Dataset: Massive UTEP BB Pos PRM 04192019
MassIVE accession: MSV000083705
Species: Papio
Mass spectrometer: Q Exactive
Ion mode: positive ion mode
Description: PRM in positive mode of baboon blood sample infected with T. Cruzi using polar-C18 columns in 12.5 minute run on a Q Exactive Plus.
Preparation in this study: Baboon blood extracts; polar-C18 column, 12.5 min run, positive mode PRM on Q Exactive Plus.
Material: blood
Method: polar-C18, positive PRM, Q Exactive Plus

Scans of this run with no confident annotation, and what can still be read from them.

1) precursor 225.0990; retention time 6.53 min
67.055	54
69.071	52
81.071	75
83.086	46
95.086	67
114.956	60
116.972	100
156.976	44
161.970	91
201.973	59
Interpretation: Reads as inorganic or metal-containing ion. This scan alone may not settle the call. (p = 0.78)

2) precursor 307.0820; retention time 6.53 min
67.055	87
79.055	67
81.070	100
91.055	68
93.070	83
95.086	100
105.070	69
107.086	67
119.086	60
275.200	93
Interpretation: Fragments with one fitting formula: 119.086 C9H11+, 107.086 C8H11+, 105.070 C8H9+, 95.086 C7H11+, 93.070 C7H9+, 91.055 C7H7+, 81.070 C6H9+, 79.055 C6H7+, 67.055 C5H7+. No confident formula. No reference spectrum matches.

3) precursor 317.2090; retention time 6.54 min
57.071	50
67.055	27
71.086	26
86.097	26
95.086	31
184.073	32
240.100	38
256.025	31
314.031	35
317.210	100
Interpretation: Fragments with one fitting formula: 95.086 C7H11+, 86.097 C5H12N+, 71.086 C5H11+, 67.055 C5H7+, 57.071 C4H9+. No confident formula. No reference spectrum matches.

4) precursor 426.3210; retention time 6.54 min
57.071	22	C4H9+
59.050	100	C3H7O+
86.097	15	C5H12N+
87.045	12	C4H7O2+
89.060	53
103.076	17	C5H11O2+
133.086	21
147.102	10	C7H15O3+
159.137	14	C9H19O2+
184.074	25
Interpretation: Tentative composition C24H44NO5+. This scan alone may not settle the call. (p = 0.74)

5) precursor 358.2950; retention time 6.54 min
67.055	47	C5H7+
79.055	44	C6H7+
81.070	67	C6H9+
93.070	57	C7H9+
95.086	49	C7H11+
121.101	54	C9H13+
273.185	78
291.196	87
305.211	64
323.222	100
Interpretation: Tentative composition C20H40NO4+. This scan alone may not settle the call. (p = 0.82)

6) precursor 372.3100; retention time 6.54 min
60.056	100
67.055	11	C5H7+
69.070	9	C5H9+
79.055	13	C6H7+
81.070	11	C6H9+
86.097	9	C5H12N+
91.055	13	C7H7+
93.070	10	C7H9+
107.049	13	C7H7O+
184.074	17
Interpretation: Tentative composition C21H42NO4+. This scan alone may not settle the call. (p = 0.85)

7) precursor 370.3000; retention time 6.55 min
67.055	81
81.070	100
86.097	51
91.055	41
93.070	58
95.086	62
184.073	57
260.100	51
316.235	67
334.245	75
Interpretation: Fragments with one fitting formula: 95.086 C7H11+, 93.070 C7H9+, 91.055 C7H7+, 86.097 C5H12N+, 81.070 C6H9+, 67.055 C5H7+. No confident formula. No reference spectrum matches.

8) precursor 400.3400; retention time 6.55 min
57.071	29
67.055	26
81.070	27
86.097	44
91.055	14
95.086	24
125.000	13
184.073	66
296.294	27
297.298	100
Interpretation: Fragments with one fitting formula: 95.086 C7H11+, 91.055 C7H7+, 86.097 C5H12N+, 81.070 C6H9+, 67.055 C5H7+, 57.071 C4H9+. No confident formula. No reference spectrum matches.

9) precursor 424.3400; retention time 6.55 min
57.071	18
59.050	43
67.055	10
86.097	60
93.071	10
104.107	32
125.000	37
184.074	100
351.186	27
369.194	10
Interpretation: Fragments with one fitting formula: 104.107 C5H14NO+, 93.071 C7H9+, 86.097 C5H12N+, 67.055 C5H7+, 59.050 C3H7O+, 57.071 C4H9+. No confident formula. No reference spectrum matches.

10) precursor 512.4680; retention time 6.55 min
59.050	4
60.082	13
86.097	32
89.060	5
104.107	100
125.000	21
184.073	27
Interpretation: Candidate ion formulas, none certain: C31H62NO4+ 0.80. Assuming C31H62NO4+: main product ions: 104.107 C5H14NO+, 86.097 C5H12N+, 60.082 C3H10N+, 59.050 C3H7O+. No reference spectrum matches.

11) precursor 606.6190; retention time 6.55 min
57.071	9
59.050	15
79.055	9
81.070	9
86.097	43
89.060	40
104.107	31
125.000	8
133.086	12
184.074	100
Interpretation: Fragments with one fitting formula: 104.107 C5H14NO+, 89.060 C4H9O2+, 86.097 C5H12N+, 81.070 C6H9+, 79.055 C6H7+, 59.050 C3H7O+, 57.071 C4H9+. No confident formula. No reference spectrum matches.

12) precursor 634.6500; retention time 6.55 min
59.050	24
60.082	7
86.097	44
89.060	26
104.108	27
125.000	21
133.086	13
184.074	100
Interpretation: Fragments with one fitting formula: 104.108 C5H14NO+, 89.060 C4H9O2+, 86.097 C5H12N+, 60.082 C3H10N+, 59.050 C3H7O+. No confident formula. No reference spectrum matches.

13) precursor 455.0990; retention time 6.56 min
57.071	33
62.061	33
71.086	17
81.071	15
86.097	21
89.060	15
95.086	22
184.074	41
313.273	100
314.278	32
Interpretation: Fragments with one fitting formula: 95.086 C7H11+, 89.060 C4H9O2+, 86.097 C5H12N+, 81.071 C6H9+, 71.086 C5H11+, 62.061 C2H8NO+, 57.071 C4H9+. No confident formula. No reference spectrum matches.

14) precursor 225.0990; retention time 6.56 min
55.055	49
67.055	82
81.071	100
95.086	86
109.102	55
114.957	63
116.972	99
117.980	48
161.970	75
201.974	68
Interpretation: Reads as inorganic or metal-containing ion. This scan alone may not settle the call. (p = 0.78)

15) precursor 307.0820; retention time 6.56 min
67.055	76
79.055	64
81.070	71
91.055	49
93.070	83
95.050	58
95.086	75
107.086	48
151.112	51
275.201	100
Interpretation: Fragments with one fitting formula: 107.086 C8H11+, 95.086 C7H11+, 93.070 C7H9+, 91.055 C7H7+, 81.070 C6H9+, 79.055 C6H7+, 67.055 C5H7+. No confident formula. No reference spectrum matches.
